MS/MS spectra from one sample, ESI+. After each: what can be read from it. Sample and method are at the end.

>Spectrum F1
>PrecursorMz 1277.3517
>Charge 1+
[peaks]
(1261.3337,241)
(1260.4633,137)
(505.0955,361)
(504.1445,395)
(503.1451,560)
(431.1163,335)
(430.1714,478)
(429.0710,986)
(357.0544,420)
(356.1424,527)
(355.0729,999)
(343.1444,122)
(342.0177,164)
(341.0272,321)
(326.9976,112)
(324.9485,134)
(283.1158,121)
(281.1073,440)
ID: Likely siloxane background ion. This scan alone may not settle the call. (p = 0.93). Observed at 1566 s.

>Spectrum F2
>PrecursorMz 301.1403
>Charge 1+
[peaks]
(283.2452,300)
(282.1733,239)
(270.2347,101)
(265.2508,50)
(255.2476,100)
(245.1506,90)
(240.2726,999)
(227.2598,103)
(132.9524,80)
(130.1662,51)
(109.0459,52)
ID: Best ion formula, uncertain: C16H22NaO4+. This scan alone may not settle the call. Observed at 1571 s.

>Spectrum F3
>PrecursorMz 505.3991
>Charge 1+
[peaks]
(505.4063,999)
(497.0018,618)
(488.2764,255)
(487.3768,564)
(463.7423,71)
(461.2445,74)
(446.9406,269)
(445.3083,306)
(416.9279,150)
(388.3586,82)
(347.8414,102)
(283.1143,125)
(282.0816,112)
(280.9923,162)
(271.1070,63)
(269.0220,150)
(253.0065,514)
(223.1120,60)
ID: Likely siloxane background ion. This scan alone may not settle the call. (p = 0.93). Observed at 1574 s.

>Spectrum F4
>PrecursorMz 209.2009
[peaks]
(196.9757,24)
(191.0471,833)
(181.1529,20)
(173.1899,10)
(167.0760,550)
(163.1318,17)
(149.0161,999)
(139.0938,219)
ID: The ion is C13H25N2+. This scan alone may not settle the call. Much of the strong signal is not assigned to this ion. Observed at 1575 s.

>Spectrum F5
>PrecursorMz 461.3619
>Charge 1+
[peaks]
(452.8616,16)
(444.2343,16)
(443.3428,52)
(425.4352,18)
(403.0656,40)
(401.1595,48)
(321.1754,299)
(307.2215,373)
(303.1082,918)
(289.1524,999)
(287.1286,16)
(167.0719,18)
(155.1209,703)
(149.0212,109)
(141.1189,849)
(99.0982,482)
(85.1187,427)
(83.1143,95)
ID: The ion is C29H49O4+. This scan alone may not settle the call. Much of the strong signal is not assigned to this ion. Observed at 1578 s.

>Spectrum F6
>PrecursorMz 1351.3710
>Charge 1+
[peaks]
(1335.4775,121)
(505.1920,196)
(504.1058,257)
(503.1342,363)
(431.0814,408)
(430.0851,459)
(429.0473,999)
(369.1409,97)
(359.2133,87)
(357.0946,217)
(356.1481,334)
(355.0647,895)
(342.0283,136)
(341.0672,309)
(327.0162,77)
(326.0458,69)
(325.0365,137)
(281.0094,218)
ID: Likely siloxane background ion. This scan alone may not settle the call. (p = 0.93). Observed at 1584 s.

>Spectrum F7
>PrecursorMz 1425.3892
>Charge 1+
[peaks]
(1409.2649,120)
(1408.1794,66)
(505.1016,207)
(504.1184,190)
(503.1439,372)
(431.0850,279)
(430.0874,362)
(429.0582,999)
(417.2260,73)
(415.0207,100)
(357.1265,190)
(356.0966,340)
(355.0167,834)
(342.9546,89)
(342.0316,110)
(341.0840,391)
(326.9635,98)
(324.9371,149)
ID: Likely siloxane background ion. This scan alone may not settle the call. (p = 0.93). Observed at 1598 s.

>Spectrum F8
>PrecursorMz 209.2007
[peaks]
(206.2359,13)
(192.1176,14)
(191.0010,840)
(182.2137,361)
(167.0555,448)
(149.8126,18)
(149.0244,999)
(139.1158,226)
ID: The ion is C13H25N2+. This scan alone may not settle the call. Much of the strong signal is not assigned to this ion. Observed at 1606 s.

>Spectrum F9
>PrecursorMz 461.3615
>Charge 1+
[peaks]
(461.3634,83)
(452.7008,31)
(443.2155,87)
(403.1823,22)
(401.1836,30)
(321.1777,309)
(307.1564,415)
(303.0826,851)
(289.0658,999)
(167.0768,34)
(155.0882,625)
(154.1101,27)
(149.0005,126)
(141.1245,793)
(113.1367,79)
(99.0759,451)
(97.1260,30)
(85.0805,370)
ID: Best ion formula, uncertain: C29H49O4+. This scan alone may not settle the call. Much of the strong signal is not assigned to this ion. Observed at 1608 s.

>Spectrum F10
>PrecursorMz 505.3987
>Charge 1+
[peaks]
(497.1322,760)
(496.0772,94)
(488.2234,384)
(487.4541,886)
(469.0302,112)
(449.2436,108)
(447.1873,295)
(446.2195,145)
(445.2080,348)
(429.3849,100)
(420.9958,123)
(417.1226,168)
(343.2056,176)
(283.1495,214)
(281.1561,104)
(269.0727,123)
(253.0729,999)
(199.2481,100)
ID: Best ion formula, uncertain: C30H53N2O4+. This scan alone may not settle the call. Much of the strong signal is not assigned to this ion. Observed at 1618 s.

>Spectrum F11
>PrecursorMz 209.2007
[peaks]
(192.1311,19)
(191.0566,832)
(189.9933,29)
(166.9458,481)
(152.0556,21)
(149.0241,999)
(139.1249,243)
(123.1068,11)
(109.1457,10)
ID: The ion is C13H25N2+. This scan alone may not settle the call. Much of the strong signal is not assigned to this ion. Observed at 1619 s.

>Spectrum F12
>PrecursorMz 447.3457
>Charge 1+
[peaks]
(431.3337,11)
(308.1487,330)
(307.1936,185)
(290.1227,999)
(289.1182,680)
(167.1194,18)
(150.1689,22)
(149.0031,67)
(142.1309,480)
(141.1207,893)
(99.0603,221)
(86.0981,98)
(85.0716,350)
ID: Best ion formula, uncertain: C28H47O4+. This scan alone may not settle the call. Much of the strong signal is not assigned to this ion. Observed at 1624 s.

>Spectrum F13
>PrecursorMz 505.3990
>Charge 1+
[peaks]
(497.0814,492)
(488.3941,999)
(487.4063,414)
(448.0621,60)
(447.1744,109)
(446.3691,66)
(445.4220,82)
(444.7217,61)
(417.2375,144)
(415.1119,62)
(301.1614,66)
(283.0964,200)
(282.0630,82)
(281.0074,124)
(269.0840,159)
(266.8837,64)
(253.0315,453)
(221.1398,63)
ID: Best ion formula, uncertain: C30H53N2O4+. This scan alone may not settle the call. Observed at 1628 s.

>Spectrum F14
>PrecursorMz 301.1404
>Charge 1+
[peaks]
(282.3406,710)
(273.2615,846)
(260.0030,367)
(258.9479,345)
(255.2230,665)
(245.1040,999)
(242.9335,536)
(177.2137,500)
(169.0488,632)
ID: Best ion formula, uncertain: C16H22NaO4+. Observed at 1630 s.

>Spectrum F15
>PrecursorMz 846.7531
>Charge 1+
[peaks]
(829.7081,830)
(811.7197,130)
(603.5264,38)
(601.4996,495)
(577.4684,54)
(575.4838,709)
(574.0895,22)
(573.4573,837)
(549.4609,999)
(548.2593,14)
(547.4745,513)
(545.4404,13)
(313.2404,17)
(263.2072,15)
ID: Neutral losses: H2O + NH3 to 811.7197. Best ion formula, uncertain: C53H100NO6+. Much of the strong signal is not assigned to this ion. Observed at 1631 s.

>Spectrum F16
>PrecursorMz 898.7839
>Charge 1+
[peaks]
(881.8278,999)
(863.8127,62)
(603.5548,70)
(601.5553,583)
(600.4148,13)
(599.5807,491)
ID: The ion is C57H104NO6+. This scan alone may not settle the call. Observed at 1633 s.

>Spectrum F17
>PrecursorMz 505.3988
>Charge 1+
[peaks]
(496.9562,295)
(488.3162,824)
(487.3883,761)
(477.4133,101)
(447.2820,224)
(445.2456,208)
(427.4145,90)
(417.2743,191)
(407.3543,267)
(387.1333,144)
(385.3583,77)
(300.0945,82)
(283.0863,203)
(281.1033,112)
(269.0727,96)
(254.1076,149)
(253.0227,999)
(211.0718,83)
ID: Neutral losses: H2O to 487.3883. Assigned ions: 487.3883 C30H51N2O3+, 385.3583 C26H45N2+, 211.0718 C9H11N2O4+. Best ion formula, uncertain: C30H53N2O4+. Observed at 1635 s.

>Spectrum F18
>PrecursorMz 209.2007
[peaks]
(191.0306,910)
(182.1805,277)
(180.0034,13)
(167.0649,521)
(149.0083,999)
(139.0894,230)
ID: The ion is C13H25N2+. This scan alone may not settle the call. Much of the strong signal is not assigned to this ion. Observed at 1637 s.

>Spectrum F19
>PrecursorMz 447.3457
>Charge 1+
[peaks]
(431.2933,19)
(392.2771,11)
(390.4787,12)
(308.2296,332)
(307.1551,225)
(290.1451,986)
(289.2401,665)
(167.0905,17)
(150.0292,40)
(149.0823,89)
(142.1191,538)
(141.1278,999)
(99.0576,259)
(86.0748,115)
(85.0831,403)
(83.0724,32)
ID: Best ion formula, uncertain: C28H47O4+. Much of the strong signal is not assigned to this ion. Observed at 1641 s.

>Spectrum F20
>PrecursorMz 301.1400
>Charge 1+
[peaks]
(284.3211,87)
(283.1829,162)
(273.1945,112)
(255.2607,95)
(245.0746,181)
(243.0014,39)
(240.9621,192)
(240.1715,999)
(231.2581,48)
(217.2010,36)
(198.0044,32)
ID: Best ion formula, uncertain: C16H22NaO4+. This scan alone may not settle the call. Observed at 1644 s.

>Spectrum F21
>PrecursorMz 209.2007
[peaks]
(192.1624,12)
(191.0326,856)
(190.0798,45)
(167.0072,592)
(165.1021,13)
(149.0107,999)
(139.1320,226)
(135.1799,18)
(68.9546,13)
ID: The ion is C13H25N2+. This scan alone may not settle the call. Much of the strong signal is not assigned to this ion. Observed at 1646 s.

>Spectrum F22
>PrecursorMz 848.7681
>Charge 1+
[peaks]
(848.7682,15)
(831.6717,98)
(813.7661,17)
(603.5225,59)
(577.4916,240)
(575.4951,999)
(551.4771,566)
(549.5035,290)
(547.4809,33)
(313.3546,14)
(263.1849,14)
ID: The ion is C53H102NO6+. Observed at 1662 s.

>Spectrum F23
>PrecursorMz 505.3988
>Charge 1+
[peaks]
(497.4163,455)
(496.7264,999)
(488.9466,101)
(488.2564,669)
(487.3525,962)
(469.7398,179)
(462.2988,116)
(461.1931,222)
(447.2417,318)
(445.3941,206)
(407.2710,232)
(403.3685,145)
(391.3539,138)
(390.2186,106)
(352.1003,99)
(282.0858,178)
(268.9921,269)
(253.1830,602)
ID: Best ion formula, uncertain: C30H53N2O4+. This scan alone may not settle the call. Much of the strong signal is not assigned to this ion. Observed at 1663 s.

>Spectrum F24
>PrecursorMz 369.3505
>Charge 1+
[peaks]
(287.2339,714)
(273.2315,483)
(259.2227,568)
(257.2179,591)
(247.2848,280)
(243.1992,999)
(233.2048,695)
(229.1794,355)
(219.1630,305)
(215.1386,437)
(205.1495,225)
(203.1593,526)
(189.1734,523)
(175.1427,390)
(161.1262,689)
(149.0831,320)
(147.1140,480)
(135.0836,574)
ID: Best ion formula, uncertain: C27H45+. This scan alone may not settle the call. Much of the strong signal is not assigned to this ion. Observed at 1665 s.

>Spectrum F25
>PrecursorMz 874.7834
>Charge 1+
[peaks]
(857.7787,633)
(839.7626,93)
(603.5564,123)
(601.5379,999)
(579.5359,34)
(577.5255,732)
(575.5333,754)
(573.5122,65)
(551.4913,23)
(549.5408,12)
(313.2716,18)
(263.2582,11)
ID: Fragment formulas: 603.5564 C36H75O6+, 601.5379 C36H73O6+. Best ion formula, uncertain: C55H104NO6+. Observed at 1666 s.

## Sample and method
Mass spectrometer: LTQ Velos ETD
Sample metadata: method: lipidomics LC-MS/MS positive mode; run type: pooled QC
Title: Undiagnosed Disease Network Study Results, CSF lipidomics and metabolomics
